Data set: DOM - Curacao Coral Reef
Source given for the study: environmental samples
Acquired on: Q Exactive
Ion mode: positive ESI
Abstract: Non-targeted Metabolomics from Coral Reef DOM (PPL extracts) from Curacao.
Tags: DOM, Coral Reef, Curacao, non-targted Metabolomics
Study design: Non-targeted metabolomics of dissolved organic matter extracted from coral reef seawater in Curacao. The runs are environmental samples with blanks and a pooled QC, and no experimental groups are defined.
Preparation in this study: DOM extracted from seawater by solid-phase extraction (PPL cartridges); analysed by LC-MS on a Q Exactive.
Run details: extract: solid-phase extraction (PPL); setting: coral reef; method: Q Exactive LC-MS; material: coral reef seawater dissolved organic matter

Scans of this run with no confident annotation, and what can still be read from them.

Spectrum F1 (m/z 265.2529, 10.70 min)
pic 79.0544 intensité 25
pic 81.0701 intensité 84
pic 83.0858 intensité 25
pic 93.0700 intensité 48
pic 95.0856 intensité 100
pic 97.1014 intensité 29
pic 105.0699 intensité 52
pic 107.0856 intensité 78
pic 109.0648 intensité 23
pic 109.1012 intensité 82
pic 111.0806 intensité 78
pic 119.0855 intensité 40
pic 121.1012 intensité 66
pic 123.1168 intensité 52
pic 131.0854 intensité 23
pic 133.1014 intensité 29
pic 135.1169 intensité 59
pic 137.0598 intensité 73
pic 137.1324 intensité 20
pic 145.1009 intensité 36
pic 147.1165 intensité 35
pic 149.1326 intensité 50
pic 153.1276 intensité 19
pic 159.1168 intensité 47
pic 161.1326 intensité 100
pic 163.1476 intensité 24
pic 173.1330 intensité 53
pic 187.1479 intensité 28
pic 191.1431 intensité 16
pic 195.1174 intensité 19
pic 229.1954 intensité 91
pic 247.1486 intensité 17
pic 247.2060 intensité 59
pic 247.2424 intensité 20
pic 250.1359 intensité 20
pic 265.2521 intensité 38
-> Ion formula C18H33O+; adduct and structure open.
Peak formulas, by exact mass: m/z 79.0544 C6H7+; m/z 81.0701 C6H9+; m/z 83.0858 C6H11+; m/z 93.0700 C7H9+; m/z 95.0856 C7H11+; m/z 97.1014 C7H13+; m/z 105.0699 C8H9+; m/z 107.0856 C8H11+; m/z 109.0648 C7H9O+; m/z 109.1012 C8H13+; m/z 111.0806 C7H11O+; m/z 119.0855 C9H11+; m/z 121.1012 C9H13+; m/z 123.1168 C9H15+; m/z 133.1014 C10H13+; m/z 135.1169 C10H15+; m/z 137.1324 C10H17+; m/z 149.1326 C11H17+; m/z 153.1276 C10H17O+; m/z 163.1476 C12H19+; m/z 247.2424 C18H31+ (loss of H2O); m/z 265.2521 C18H33O+ precursor

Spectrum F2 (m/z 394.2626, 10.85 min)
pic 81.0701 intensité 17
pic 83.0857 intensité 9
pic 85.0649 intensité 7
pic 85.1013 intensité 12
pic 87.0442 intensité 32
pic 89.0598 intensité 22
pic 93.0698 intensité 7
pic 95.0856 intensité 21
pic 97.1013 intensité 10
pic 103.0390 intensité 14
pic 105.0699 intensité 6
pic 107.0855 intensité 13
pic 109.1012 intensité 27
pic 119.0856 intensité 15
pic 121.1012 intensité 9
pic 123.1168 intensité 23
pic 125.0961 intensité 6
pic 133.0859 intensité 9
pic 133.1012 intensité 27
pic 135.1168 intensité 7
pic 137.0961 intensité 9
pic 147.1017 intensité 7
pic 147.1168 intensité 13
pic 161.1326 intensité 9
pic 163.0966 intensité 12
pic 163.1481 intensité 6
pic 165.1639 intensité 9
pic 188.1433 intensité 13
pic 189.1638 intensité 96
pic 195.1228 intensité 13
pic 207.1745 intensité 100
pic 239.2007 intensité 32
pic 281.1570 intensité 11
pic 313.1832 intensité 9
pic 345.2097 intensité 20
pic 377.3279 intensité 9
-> Tentative composition C19H40NO5S+.
Peak formulas, by exact mass: m/z 81.0701 C6H9+; m/z 83.0857 C6H11+; m/z 85.0649 C5H9O+; m/z 85.1013 C6H13+; m/z 87.0442 C4H7O2+; m/z 93.0698 C7H9+; m/z 95.0856 C7H11+; m/z 97.1013 C7H13+; m/z 103.0390 C4H7O3+; m/z 105.0699 C8H9+; m/z 107.0855 C8H11+; m/z 109.1012 C8H13+; m/z 119.0856 C9H11+; m/z 121.1012 C9H13+; m/z 123.1168 C9H15+; m/z 125.0961 C8H13O+; m/z 133.1012 C10H13+; m/z 135.1168 C10H15+; m/z 137.0961 C9H13O+; m/z 147.1017 C7H15O3+; m/z 147.1168 C11H15+; m/z 161.1326 C12H17+; m/z 163.0966 C7H15O4+; m/z 163.1481 C12H19+; m/z 165.1639 C12H21+; m/z 188.1433 C13H18N+; m/z 189.1638 C14H21+; m/z 195.1228 C8H19O5+; m/z 207.1745 C14H23O+; m/z 239.2007 C15H27O2+; m/z 281.1570 C16H25O2S+; m/z 313.1832 C17H29O3S+ (loss of C2H11NO2); m/z 345.2097 C18H33O4S+ (loss of CH7NO)

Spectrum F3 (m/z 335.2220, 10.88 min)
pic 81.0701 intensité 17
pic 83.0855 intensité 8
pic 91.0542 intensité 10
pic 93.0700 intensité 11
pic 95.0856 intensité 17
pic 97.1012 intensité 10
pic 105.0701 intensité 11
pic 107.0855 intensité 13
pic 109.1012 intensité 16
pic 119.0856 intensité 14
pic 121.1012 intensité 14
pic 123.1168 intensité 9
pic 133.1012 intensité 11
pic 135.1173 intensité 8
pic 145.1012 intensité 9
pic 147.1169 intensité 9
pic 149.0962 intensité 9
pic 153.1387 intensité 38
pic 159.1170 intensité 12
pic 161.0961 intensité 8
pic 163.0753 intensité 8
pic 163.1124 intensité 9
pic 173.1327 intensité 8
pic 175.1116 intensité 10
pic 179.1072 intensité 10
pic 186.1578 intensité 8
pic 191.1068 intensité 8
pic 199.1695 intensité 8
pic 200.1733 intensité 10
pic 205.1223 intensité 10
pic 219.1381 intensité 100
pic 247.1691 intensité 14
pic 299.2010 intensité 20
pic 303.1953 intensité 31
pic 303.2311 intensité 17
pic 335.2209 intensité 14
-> C20H31O4+; most likely C20H30O4 as [M+H]+. No structure assigned.
Peak formulas, by exact mass: m/z 81.0701 C6H9+; m/z 83.0855 C6H11+; m/z 91.0542 C7H7+; m/z 93.0700 C7H9+; m/z 95.0856 C7H11+; m/z 97.1012 C7H13+; m/z 105.0701 C8H9+; m/z 107.0855 C8H11+; m/z 109.1012 C8H13+; m/z 119.0856 C9H11+; m/z 121.1012 C9H13+; m/z 123.1168 C9H15+; m/z 133.1012 C10H13+; m/z 135.1173 C10H15+; m/z 145.1012 C11H13+; m/z 147.1169 C11H15+; m/z 149.0962 C10H13O+; m/z 159.1170 C12H15+; m/z 161.0961 C11H13O+; m/z 163.0753 C10H11O2+; m/z 163.1124 C11H15O+; m/z 173.1327 C13H17+; m/z 175.1116 C12H15O+; m/z 179.1072 C11H15O2+; m/z 191.1068 C12H15O2+; m/z 199.1695 C12H23O2+; m/z 205.1223 C13H17O2+; m/z 219.1381 C14H19O2+; m/z 247.1691 C16H23O2+ (loss of C4H8O2); m/z 299.2010 C20H27O2+ (loss of 2 H2O); m/z 303.1953 C19H27O3+ (loss of CH4O); m/z 335.2209 C20H31O4+ precursor
